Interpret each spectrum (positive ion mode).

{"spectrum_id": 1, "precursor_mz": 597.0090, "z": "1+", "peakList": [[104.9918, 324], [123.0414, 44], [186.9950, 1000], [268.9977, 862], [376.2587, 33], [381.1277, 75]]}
Reads as salt cluster ion (C14H21O14Na8+). Confidence 0.94. Eluted at 233 s.

{"spectrum_id": 2, "precursor_mz": 288.1794, "peakList": [[106.0856, 1000, "C4H12NO2+"], [222.2631, 44], [227.1996, 267], [247.7772, 39]]}
Likely formula C14H25NO5 ([M+H]+, ion C14H26NO5+). Confidence 0.70. Eluted at 125 s.

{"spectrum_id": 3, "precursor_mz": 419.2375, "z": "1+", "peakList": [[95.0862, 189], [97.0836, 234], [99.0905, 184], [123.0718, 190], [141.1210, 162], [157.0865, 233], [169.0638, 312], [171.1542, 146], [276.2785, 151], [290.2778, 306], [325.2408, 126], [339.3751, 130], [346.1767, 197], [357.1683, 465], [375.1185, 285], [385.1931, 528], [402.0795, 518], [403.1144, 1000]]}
Small ions: 99.0905 C5H11N2+. No confident formula. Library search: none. Eluted at 98 s.

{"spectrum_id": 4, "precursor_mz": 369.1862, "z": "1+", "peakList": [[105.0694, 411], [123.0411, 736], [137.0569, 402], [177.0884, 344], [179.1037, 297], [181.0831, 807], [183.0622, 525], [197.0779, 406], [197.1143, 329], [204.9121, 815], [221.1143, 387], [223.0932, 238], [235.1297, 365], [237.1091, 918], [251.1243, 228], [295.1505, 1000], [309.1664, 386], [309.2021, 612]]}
Losses from the precursor: C2H4O2 to 309.1664. Small ions: 105.0694 C8H9+. No confident formula. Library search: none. Eluted at 233 s.

{"spectrum_id": 5, "precursor_mz": 313.1606, "z": "1+", "peakList": [[123.0411, 190, "C5H8NaO2+"], [137.0567, 56, "C6H10NaO2+"], [138.0647, 120], [181.0830, 946, "C8H14NaO3+"], [183.0622, 517, "C7H12NaO4+"], [195.0985, 130, "C9H16NaO3+"], [197.0777, 57, "C8H14NaO4+"], [197.1139, 35], [239.1252, 38], [255.1195, 154, "C11H20NaO5+ (loss of C3H6O)"], [255.1560, 35], [283.1135, 40, "C12H20NaO6+ (loss of C2H6)"], [313.1608, 1000, "precursor"]]}
Likely formula C14H26O6 ([M+Na]+, ion C14H26NaO6+). Confidence 0.87. Eluted at 228 s.

{"spectrum_id": 6, "precursor_mz": 311.1453, "peakList": [[123.0411, 209, "C5H8NaO2+"], [128.9530, 215], [140.1427, 83], [151.0722, 264, "C7H12NaO2+"], [164.9201, 173], [165.0877, 173, "C8H14NaO2+"], [179.0671, 73, "C8H12NaO3+"], [181.0829, 319, "C8H14NaO3+"], [193.0827, 68, "C9H14NaO3+"], [195.0985, 229, "C9H16NaO3+"], [195.1379, 92, "C12H19O2+"], [221.1138, 73, "C11H18NaO3+ (loss of C3H6O3)"], [237.1091, 201, "C11H18NaO4+ (loss of C3H6O2)"], [241.1401, 272, "C11H22NaO4+ (loss of C3H2O2)"], [251.1251, 100, "C12H20NaO4+ (loss of C2H4O2)"], [253.1033, 119, "C11H18NaO5+ (loss of C3H6O)"], [253.1402, 132, "C12H22NaO4+ (loss of C2H2O2)"], [311.1453, 1000, "precursor"]]}
Best ion formula, uncertain: C14H24NaO6+. Confidence 0.82. Eluted at 236 s.

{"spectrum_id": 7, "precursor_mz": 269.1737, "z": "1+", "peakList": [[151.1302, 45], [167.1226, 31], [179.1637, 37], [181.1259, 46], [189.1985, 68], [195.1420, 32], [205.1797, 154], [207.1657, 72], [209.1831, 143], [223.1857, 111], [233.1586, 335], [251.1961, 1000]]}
Composition C15H25O4+; not identified further. This scan alone may not settle the call. Much of the strong signal is not assigned to this ion. Eluted at 164 s.

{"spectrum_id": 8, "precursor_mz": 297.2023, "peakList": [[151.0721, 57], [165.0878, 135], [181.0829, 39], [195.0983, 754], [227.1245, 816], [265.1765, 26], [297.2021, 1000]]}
Formula candidates: C15H30NaO4+ 0.17. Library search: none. Eluted at 236 s.

{"spectrum_id": 9, "precursor_mz": 416.2262, "z": "1+", "peakList": [[123.1164, 311, "C9H15+"], [159.0646, 40], [162.0756, 43, "C6H12NO4+"], [176.0913, 57, "C7H14NO4+"], [202.1069, 803, "C9H16NO4+"], [216.1224, 1000, "C10H18NO4+"], [228.1224, 33], [242.1381, 42, "C12H20NO4+"], [416.2267, 872, "precursor"]]}
Best ion formula, uncertain: C20H34NO8+. Confidence 0.51. Eluted at 169 s.

{"spectrum_id": 10, "precursor_mz": 279.1579, "z": "1+", "peakList": [[102.0499, 76], [149.0229, 1000, "C8H5O3+"], [201.0445, 101], [279.1559, 306, "precursor"]]}
Likely formula C16H22O4 ([M+H]+, ion C16H23O4+). Likely class: Benzene and substituted derivatives. Confidence 0.80. Eluted at 14 s.
Chance of each structure for C16H22O4 [M+H]+: Diisobutyl phthalate, CC(C)COC(=O)c1ccccc1C(=O)OCC(C)C, p=30%; Octyl hydrogen phthalate, CCCCCCCCOC(=O)c1ccccc1C(=O)O, p=7%; Dibutyl phthalate, CCCCOC(=O)c1ccccc1C(=O)OCCCC, p=7%; not listed, p=56%

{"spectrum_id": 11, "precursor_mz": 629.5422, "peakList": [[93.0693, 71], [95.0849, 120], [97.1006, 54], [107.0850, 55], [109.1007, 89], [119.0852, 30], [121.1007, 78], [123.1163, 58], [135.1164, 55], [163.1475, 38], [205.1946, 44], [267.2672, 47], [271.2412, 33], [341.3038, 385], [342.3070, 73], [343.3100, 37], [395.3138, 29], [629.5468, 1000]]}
Small ions: 163.1475 C12H19+, 135.1164 C10H15+, 123.1163 C9H15+, 121.1007 C9H13+, 119.0852 C9H11+, 109.1007 C8H13+, 107.0850 C8H11+, 97.1006 C7H13+, 95.0849 C7H11+, 93.0693 C7H9+. Formula candidates: C36H73N2O6+ 0.32. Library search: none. Eluted at 222 s.

{"spectrum_id": 12, "precursor_mz": 419.2323, "z": "1+", "peakList": [[251.0457, 328, "C12H12O4P+"], [307.1081, 1000, "C16H20O4P+"], [363.1703, 858, "C20H28O4P+ (loss of C4H8)"], [419.2285, 75, "precursor"]]}
[M+H]+ of C24H35O4P; a weak lead is CC(C)(C)c1ccc(OP(=O)(O)Oc2ccccc2C(C)(C)C)c(C(C)(C)C)c1 or something close to it. Likely class: Organic phosphoric acids and derivatives. Confidence 0.50. Eluted at 180 s.
Chance of each structure for C24H35O4P [M+H]+: CC(C)(C)c1ccc(OP(=O)(O)Oc2ccccc2C(C)(C)C)c(C(C)(C)C)c1, p=20%; CC(C)(C)c1ccc(OP(=O)(O)Oc2ccc(C(C)(C)C)cc2C(C)(C)C)cc1 (in silico), p=5%; not listed, p=75%

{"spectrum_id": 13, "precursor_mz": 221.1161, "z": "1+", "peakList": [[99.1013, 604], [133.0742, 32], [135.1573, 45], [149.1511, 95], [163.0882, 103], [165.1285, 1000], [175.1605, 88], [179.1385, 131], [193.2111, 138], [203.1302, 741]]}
Composition C13H17O3+; not identified further. This scan alone may not settle the call. Eluted at 227 s.

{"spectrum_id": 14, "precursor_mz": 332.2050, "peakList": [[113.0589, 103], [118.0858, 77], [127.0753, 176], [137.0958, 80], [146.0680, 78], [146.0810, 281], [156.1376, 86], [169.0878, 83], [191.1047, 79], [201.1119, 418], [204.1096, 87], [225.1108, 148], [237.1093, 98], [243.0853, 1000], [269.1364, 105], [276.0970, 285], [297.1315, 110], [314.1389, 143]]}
Best ion formula, uncertain: C16H30NO6+. This spectrum alone may not be enough to confirm it. Eluted at 161 s.

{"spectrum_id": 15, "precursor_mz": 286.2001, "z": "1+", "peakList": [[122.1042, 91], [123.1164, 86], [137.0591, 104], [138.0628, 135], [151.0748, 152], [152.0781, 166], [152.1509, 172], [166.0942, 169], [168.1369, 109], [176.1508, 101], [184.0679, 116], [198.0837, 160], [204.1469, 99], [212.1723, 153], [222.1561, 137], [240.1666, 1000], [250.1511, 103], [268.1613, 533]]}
Best ion formula, uncertain: C15H28NO4+. This scan alone may not settle the call. Much of the strong signal is not assigned to this ion. Eluted at 167 s.

{"spectrum_id": 16, "precursor_mz": 279.1581, "z": "1+", "peakList": [[105.0465, 90], [142.1369, 85], [149.0230, 1000, "C8H5O3+"], [207.1243, 85], [234.1492, 91], [279.1569, 312, "precursor"]]}
Likely formula C16H22O4 ([M+H]+, ion C16H23O4+). Likely class: Benzene and substituted derivatives. Confidence 0.82. Eluted at 141 s.
Chance of each structure for C16H22O4 [M+H]+: Octyl hydrogen phthalate, CCCCCCCCOC(=O)c1ccccc1C(=O)O, p=28%; Diisobutyl phthalate, CC(C)COC(=O)c1ccccc1C(=O)OCC(C)C, p=7%; Dibutyl phthalate, CCCCOC(=O)c1ccccc1C(=O)OCCCC, p=6%; 2-Methyl butyl propyl phthalate, CCCOC(=O)c1ccccc1C(=O)OCC(C)CC, p=3%; not listed, p=56%

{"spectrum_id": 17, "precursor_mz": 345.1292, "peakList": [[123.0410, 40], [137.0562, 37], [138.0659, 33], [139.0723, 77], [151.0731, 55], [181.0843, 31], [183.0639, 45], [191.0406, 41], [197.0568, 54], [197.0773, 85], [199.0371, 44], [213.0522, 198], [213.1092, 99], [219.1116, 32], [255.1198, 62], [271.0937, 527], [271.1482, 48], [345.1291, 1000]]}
No confident formula. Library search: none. Eluted at 242 s.

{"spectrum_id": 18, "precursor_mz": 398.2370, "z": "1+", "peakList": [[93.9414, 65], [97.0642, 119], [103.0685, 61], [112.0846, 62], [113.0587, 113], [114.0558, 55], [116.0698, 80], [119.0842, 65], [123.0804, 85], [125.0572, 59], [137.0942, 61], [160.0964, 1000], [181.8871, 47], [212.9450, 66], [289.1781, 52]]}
Small ions: 160.0964 C7H14NO3+, 123.0804 C8H11O+, 116.0698 C5H10NO2+. No confident formula. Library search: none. Eluted at 191 s.

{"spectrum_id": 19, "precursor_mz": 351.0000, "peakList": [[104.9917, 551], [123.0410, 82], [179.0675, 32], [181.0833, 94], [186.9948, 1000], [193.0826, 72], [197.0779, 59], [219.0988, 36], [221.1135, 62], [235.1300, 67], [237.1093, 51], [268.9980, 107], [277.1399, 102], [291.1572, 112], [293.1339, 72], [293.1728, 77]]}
Reads as salt cluster ion (C8H12O8Na5+). Confidence 0.66. Eluted at 232 s.

{"spectrum_id": 20, "precursor_mz": 450.2675, "peakList": [[95.0850, 213, "C7H11+"], [97.0642, 892, "C6H9O+"], [99.0435, 1000, "C5H7O2+"], [101.0591, 526, "C5H9O2+"], [109.0641, 113, "C7H9O+"], [111.0798, 297, "C7H11O+"], [113.0592, 541, "C6H9O2+"], [115.0749, 790, "C6H11O2+"], [123.0799, 354, "C8H11O+"], [125.0594, 132, "C7H9O2+"], [131.0699, 499, "C6H11O3+"], [133.0860, 124, "C6H13O3+"], [141.0905, 319, "C8H13O2+"], [157.0853, 260, "C8H13O3+"], [169.0854, 209, "C9H13O3+"], [268.0945, 168], [394.0880, 151], [450.2730, 340, "precursor"]]}
Best ion formula, uncertain: C21H40NO9+. Confidence 0.76. Eluted at 187 s.

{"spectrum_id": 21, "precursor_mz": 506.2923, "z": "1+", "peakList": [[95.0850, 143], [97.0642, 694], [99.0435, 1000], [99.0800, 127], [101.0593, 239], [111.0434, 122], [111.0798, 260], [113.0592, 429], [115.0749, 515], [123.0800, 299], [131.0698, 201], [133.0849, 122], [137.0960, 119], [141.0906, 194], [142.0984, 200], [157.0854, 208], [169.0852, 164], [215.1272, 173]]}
Small ions: 141.0906 C8H13O2+, 137.0960 C9H13O+, 131.0698 C6H11O3+, 95.0850 C7H11+. Formula candidates: C24H44NO10+ 0.43. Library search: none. Eluted at 185 s.

{"spectrum_id": 22, "precursor_mz": 279.1578, "z": "1+", "peakList": [[149.0229, 1000, "C8H5O3+"], [149.0970, 117], [191.2282, 100], [209.7989, 99], [257.7520, 107], [261.1830, 123], [279.1553, 421, "precursor"]]}
Likely formula C16H22O4 ([M+H]+, ion C16H23O4+). Likely class: Benzene and substituted derivatives. Confidence 0.89. Eluted at 76 s.
Chance of each structure for C16H22O4 [M+H]+: Octyl hydrogen phthalate, CCCCCCCCOC(=O)c1ccccc1C(=O)O, p=30%; Diisobutyl phthalate, CC(C)COC(=O)c1ccccc1C(=O)OCC(C)C, p=6%; Dibutyl phthalate, CCCCOC(=O)c1ccccc1C(=O)OCCCC, p=5%; not listed, p=59%

{"spectrum_id": 23, "precursor_mz": 329.1554, "z": "1+", "peakList": [[98.9837, 93], [123.0412, 119, "C5H8NaO2+"], [125.0204, 28, "C4H6NaO3+"], [137.0569, 188, "C6H10NaO2+"], [138.0648, 44], [139.0725, 57, "C6H12NaO2+"], [164.9199, 28], [165.0514, 19], [181.0830, 130, "C8H14NaO3+"], [183.0623, 264, "C7H12NaO4+"], [195.0988, 65, "C9H16NaO3+"], [197.0780, 185, "C8H14NaO4+"], [197.1141, 184, "C9H18NaO3+"], [239.0879, 33, "C10H16NaO5+ (loss of C4H10O2)"], [255.1195, 511, "C11H20NaO5+ (loss of C3H6O2)"], [255.1558, 141, "C12H24NaO4+ (loss of C2H2O3)"], [269.1714, 32], [329.1566, 1000, "precursor"]]}
Best ion formula, uncertain: C14H26NaO7+. This ion alone may not settle the call. Confidence 0.57. Eluted at 228 s.

{"spectrum_id": 24, "precursor_mz": 207.1360, "peakList": [[95.0487, 18, "C6H7O+"], [107.0488, 15, "C7H7O+"], [121.0645, 23, "C8H9O+ (loss of C5H10O)"], [123.0439, 17, "C7H7O2+ (loss of C6H12)"], [123.0802, 34, "C8H11O+ (loss of C5H8O)"], [133.0646, 13, "C9H9O+ (loss of C4H10O)"], [135.0803, 60, "C9H11O+ (loss of C4H8O)"], [147.0804, 13, "C10H11O+ (loss of C3H8O)"], [149.0959, 123, "C10H13O+ (loss of C3H6O)"], [151.0752, 126, "C9H11O2+ (loss of C4H8)"], [161.0961, 69, "C11H13O+ (loss of C2H6O)"], [163.1116, 54, "C11H15O+ (loss of C2H4O)"], [165.0909, 67, "C10H13O2+ (loss of C3H6)"], [178.0987, 9], [179.1066, 34, "C11H15O2+ (loss of C2H4)"], [189.0909, 20], [189.1273, 36, "C13H17O+ (loss of H2O)"], [207.1375, 1000, "precursor"]]}
Likely formula C13H18O2 ([M+H]+, ion C13H19O2+). Confidence 0.79. Eluted at 209 s.

{"spectrum_id": 25, "precursor_mz": 255.1192, "peakList": [[104.9917, 65], [123.0411, 179, "C5H8NaO2+"], [137.0570, 50, "C6H10NaO2+"], [138.0649, 39], [181.0830, 618, "C8H14NaO3+ (loss of C3H6O2)"], [183.0625, 19], [195.1374, 30], [197.0776, 31, "C8H14NaO4+ (loss of C3H6O)"], [197.1150, 26, "C9H18NaO3+ (loss of C2H2O2)"], [237.1839, 22], [255.1194, 1000, "precursor"]]}
Best ion formula, uncertain: C11H20NaO5+. Confidence 0.65. Eluted at 230 s.

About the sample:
Organism or sample type: Homo sapiens
MS platform: LTQ Orbitrap Velos
Study design: Primary human microvascular endothelial cells were infected with icMERS-CoV or mock-treated, and lipids were profiled over a 0 to 48 h time course. The design compares infected cells with time-matched mock controls to capture the host lipidome response.
This injection: treatment: icMERS-CoV infection; method: lipidomics, positive mode, HSS T3 column, LTQ Orbitrap Velos; material: primary human microvascular endothelial cells; time: 12 h; extract: MPLEx chloroform phase (lipids)
Study: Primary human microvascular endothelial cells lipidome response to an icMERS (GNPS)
